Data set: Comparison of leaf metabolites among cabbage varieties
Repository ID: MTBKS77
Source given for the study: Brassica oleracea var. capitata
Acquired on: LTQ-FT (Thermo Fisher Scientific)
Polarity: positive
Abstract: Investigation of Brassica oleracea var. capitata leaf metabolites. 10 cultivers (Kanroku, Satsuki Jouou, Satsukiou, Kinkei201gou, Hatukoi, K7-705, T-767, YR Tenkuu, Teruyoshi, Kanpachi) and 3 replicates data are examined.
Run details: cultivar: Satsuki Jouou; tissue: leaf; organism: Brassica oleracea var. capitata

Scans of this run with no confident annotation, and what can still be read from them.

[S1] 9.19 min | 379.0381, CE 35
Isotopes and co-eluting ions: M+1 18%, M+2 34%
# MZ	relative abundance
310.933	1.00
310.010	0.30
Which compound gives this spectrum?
Reads as inorganic or metal-containing ion. This scan alone may not settle the call. Estimated probability 0.78.

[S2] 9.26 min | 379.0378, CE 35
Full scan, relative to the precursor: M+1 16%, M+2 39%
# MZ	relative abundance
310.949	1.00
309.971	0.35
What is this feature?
Reads as inorganic or metal-containing ion. This scan alone may not settle the call. Estimated probability 0.78.

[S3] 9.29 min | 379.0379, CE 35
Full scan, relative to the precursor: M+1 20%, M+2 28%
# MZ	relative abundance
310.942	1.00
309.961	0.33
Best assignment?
Reads as inorganic or metal-containing ion. This scan alone may not settle the call. Estimated probability 0.78.

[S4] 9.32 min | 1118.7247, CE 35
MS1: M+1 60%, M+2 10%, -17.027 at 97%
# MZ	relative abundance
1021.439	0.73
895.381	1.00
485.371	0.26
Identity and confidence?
Best ion formula, uncertain: C60H96N9O11+. Another ion of the same compound would help confirm this. Much of the strong signal is not assigned to this ion.

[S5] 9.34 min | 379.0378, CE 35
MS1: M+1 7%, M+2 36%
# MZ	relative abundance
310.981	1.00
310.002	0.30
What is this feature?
Reads as inorganic or metal-containing ion. This scan alone may not settle the call. Estimated probability 0.78.

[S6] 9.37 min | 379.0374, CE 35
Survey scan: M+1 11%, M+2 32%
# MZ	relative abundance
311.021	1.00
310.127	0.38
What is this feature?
Reads as inorganic or metal-containing ion. This scan alone may not settle the call. Estimated probability 0.78.

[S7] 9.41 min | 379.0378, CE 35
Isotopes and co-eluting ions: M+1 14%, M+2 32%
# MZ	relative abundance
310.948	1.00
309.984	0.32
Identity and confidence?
Reads as inorganic or metal-containing ion. This scan alone may not settle the call. Estimated probability 0.78.

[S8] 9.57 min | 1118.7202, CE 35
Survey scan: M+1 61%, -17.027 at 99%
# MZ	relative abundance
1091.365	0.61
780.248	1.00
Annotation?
Composition C60H96N9O11+; not identified further. Another ion of the same compound would help confirm this. Much of the strong signal is not assigned to this ion.

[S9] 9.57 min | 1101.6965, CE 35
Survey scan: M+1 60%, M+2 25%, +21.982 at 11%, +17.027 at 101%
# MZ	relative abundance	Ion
1083.569	0.25
1043.459	0.20
988.323	0.04
970.518	0.05
892.347	0.05
891.454	0.06	C45H63N8O11+
834.319	0.04
665.306	1.00
647.269	0.22
607.226	0.07
504.309	0.05
486.334	0.05
485.334	0.15
339.216	0.04
Annotation?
[M+H]+ of C60H92N8O11; a weak lead is Aureobasidin A, CCC(C)C1NC(=O)C2CCCN2C(=O)C(Cc2ccccc2)N(C)C(=O)C(Cc2ccccc2)NC(=O)C(C(C)C)N(C)C(=O)C(C(C)CC)OC(=O)C(C(C)(C)O)N(C)C(=O)C(CC(C)C)NC(=O)C(C(C)C)N(C)C1=O or something close to it. Likely class: Peptidomimetics. This scan alone may not settle the call. Estimated probability 0.52.
Chance of each structure for C60H92N8O11 [M+H]+: Aureobasidin A, CCC(C)C1NC(=O)C2CCCN2C(=O)C(Cc2ccccc2)N(C)C(=O)C(Cc2ccccc2)NC(=O)C(C(C)C)N(C)C(=O)C(C(C)CC)OC(=O)C(C(C)(C)O)N(C)C(=O)C(CC(C)C)NC(=O)C(C(C)C)N(C)C1=O 0.52; CCC(C)C1OC(=O)C(C(C)(C)O)N(C)C(=O)C(CC(C)C)NC(=O)C(C(C)C)N(C)C(=O)C(CC(C)C)NC(=O)C2CCCN2C(=O)C(Cc2ccccc2)N(C)C(=O)C(Cc2ccccc2)NC(=O)C(C(C)C)N(C)C1=O 0.11; CCC(C)C1N=C(O)C2CCCN2C(=O)C(C(O)c2ccccc2)N(C)C(=O)C(Cc2ccccc2)N=C(O)C(C(C)C)N(C)C(=O)C(C(C)CC)OC(=O)C(C(C)C)N(C)C(=O)C(CC(C)C)N=C(O)C(C(C)C)N(C)C1=O 0.06; CCC(C)C1NC(=O)C2CCCN2C(=O)C(Cc2ccccc2)N(C)C(=O)C(Cc2ccccc2)NC(=O)C(C(C)C)N(C)C(=O)C(C(C)CC)OC(=O)C(C(C)CO)N(C)C(=O)C(CC(C)C)NC(=O)C(C(C)C)N(C)C1=O 0.05; CCC(C)C1NC(=O)C2CCCN2C(=O)C(Cc2ccccc2)N(C)C(=O)C(Cc2ccccc2)NC(=O)C(C(C)C)N(C)C(=O)C(C(C)CC)OC(=O)C(C(O)CC)N(C)C(=O)C(CC(C)C)NC(=O)C(C(C)C)N(C)C1=O 0.05; none of these 0.21

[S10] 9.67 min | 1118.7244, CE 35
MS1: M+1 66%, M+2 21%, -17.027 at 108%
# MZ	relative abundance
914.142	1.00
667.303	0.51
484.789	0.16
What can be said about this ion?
Composition C60H96N9O11+; not identified further. Another ion of the same compound would help confirm this. Much of the strong signal is not assigned to this ion.

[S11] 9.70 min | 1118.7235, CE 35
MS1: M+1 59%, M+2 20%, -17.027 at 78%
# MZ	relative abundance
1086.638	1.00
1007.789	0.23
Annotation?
Best ion formula, uncertain: C60H96N9O11+. Another ion of the same compound would help confirm this. Much of the strong signal is not assigned to this ion.

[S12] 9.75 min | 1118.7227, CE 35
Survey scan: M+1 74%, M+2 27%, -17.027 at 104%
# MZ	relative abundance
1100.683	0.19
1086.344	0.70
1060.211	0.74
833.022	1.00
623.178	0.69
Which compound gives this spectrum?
Best ion formula, uncertain: C60H96N9O11+. Another ion of the same compound would help confirm this. Much of the strong signal is not assigned to this ion.

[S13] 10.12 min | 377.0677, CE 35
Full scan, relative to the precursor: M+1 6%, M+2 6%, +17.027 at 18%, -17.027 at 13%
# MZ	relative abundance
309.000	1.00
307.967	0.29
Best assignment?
Reads as inorganic or metal-containing ion. This scan alone may not settle the call. Estimated probability 0.78.

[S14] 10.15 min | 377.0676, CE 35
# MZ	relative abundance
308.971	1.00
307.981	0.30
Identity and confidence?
Reads as inorganic or metal-containing ion. Estimated probability 0.80. The spectrum may be mixed.

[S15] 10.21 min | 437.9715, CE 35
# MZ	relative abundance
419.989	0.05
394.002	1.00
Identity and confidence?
Reads as inorganic or metal-containing ion. This scan alone may not settle the call. Estimated probability 0.78.

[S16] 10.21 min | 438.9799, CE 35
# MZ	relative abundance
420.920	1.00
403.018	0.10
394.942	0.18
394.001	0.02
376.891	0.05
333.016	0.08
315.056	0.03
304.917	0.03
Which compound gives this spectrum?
Reads as inorganic or metal-containing ion. This scan alone may not settle the call. Estimated probability 0.78.

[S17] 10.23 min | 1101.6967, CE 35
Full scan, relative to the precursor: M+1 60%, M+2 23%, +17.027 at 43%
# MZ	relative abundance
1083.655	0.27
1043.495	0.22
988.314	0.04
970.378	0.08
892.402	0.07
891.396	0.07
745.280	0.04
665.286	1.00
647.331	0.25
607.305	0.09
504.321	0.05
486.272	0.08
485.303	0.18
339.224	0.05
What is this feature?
[M+H]+ of C60H92N8O11; a weak lead is Aureobasidin A, CCC(C)C1NC(=O)C2CCCN2C(=O)C(Cc2ccccc2)N(C)C(=O)C(Cc2ccccc2)NC(=O)C(C(C)C)N(C)C(=O)C(C(C)CC)OC(=O)C(C(C)(C)O)N(C)C(=O)C(CC(C)C)NC(=O)C(C(C)C)N(C)C1=O or something close to it. Estimated probability 0.56.
Chance of each structure for C60H92N8O11 [M+H]+: Aureobasidin A, CCC(C)C1NC(=O)C2CCCN2C(=O)C(Cc2ccccc2)N(C)C(=O)C(Cc2ccccc2)NC(=O)C(C(C)C)N(C)C(=O)C(C(C)CC)OC(=O)C(C(C)(C)O)N(C)C(=O)C(CC(C)C)NC(=O)C(C(C)C)N(C)C1=O 0.56; none of these 0.44

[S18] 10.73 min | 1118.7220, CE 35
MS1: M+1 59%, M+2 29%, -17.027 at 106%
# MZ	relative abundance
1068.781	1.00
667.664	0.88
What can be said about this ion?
Best ion formula, uncertain: C60H96N9O11+. Another ion of the same compound would help confirm this. Much of the strong signal is not assigned to this ion.

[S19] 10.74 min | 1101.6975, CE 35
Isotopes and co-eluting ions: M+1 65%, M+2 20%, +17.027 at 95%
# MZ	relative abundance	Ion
1083.501	0.26
1043.384	0.19
970.394	0.04
892.281	0.07
891.355	0.07
834.313	0.03
665.248	1.00	C33H37N4O11+
647.252	0.22
632.463	0.03
607.373	0.09
504.410	0.03
486.245	0.08
485.233	0.13
339.180	0.05
Best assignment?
[M+H]+ of C60H92N8O11; a weak lead is Aureobasidin A, CCC(C)C1NC(=O)C2CCCN2C(=O)C(Cc2ccccc2)N(C)C(=O)C(Cc2ccccc2)NC(=O)C(C(C)C)N(C)C(=O)C(C(C)CC)OC(=O)C(C(C)(C)O)N(C)C(=O)C(CC(C)C)NC(=O)C(C(C)C)N(C)C1=O or something close to it. This scan alone may not settle the call. Estimated probability 0.52.
Chance of each structure for C60H92N8O11 [M+H]+: Aureobasidin A, CCC(C)C1NC(=O)C2CCCN2C(=O)C(Cc2ccccc2)N(C)C(=O)C(Cc2ccccc2)NC(=O)C(C(C)C)N(C)C(=O)C(C(C)CC)OC(=O)C(C(C)(C)O)N(C)C(=O)C(CC(C)C)NC(=O)C(C(C)C)N(C)C1=O 0.52; CCC(C)C1OC(=O)C(C(C)(C)O)N(C)C(=O)C(CC(C)C)NC(=O)C(C(C)C)N(C)C(=O)C(CC(C)C)NC(=O)C2CCCN2C(=O)C(Cc2ccccc2)N(C)C(=O)C(Cc2ccccc2)NC(=O)C(C(C)C)N(C)C1=O 0.07; CCC(C)C1NC(=O)C2CCCN2C(=O)C(Cc2ccccc2)N(C)C(=O)C(Cc2ccccc2)NC(=O)C(C(C)C)N(C)C(=O)C(C(C)CC)OC(=O)C(C(O)CC)N(C)C(=O)C(CC(C)C)NC(=O)C(C(C)C)N(C)C1=O 0.04; CCC(C)C1NC(=O)C2CCCN2C(=O)C(Cc2ccccc2)N(C)C(=O)C(Cc2ccccc2)NC(=O)C(C(C)C)N(C)C(=O)C(C(C)CC)OC(=O)C(C(C)CO)N(C)C(=O)C(CC(C)C)NC(=O)C(C(C)C)N(C)C1=O 0.03; none of these 0.34

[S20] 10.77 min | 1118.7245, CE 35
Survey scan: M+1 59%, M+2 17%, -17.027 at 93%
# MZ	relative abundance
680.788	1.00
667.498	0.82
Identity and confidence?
Best ion formula, uncertain: C60H96N9O11+. Another ion of the same compound would help confirm this. Much of the strong signal is not assigned to this ion.

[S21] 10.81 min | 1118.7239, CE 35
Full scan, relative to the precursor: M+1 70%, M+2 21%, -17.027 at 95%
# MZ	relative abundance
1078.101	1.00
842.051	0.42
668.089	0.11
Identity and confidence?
Best ion formula, uncertain: C60H96N9O11+. Another ion of the same compound would help confirm this. Much of the strong signal is not assigned to this ion.

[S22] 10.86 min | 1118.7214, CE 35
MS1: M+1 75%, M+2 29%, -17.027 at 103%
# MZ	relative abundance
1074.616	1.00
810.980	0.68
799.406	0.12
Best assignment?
Best ion formula, uncertain: C60H96N9O11+. Another ion of the same compound would help confirm this. Much of the strong signal is not assigned to this ion.

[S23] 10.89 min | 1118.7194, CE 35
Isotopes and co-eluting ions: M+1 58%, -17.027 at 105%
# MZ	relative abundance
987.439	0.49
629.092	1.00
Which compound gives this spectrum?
Best ion formula, uncertain: C60H96N9O11+. Another ion of the same compound would help confirm this. Much of the strong signal is not assigned to this ion.

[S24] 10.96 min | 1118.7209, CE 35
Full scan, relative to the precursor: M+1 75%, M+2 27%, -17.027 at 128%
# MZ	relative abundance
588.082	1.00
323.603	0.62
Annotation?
Best ion formula, uncertain: C60H96N9O11+. Another ion of the same compound would help confirm this. Much of the strong signal is not assigned to this ion.

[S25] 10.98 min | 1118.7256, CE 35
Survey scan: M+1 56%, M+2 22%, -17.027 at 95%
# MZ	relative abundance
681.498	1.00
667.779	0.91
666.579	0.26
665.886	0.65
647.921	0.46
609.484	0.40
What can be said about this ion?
Best ion formula, uncertain: C60H96N9O11+. Another ion of the same compound would help confirm this. Much of the strong signal is not assigned to this ion.

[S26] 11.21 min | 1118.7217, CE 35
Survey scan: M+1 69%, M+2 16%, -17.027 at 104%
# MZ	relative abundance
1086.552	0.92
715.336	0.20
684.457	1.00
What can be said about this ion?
Best ion formula, uncertain: C60H96N9O11+. Another ion of the same compound would help confirm this. Estimated probability 0.82.

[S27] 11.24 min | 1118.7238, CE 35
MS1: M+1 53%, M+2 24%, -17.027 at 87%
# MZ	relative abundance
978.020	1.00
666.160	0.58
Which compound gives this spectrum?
Best ion formula, uncertain: C60H96N9O11+. Another ion of the same compound would help confirm this. Much of the strong signal is not assigned to this ion.

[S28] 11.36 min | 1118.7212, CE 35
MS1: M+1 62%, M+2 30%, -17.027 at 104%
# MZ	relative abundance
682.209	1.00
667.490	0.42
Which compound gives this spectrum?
Best ion formula, uncertain: C60H96N9O11+. Another ion of the same compound would help confirm this. Much of the strong signal is not assigned to this ion.

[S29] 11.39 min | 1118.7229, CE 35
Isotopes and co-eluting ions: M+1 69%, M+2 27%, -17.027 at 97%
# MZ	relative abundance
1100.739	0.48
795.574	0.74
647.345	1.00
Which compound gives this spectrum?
Best ion formula, uncertain: C60H96N9O11+. Another ion of the same compound would help confirm this. Estimated probability 0.82.
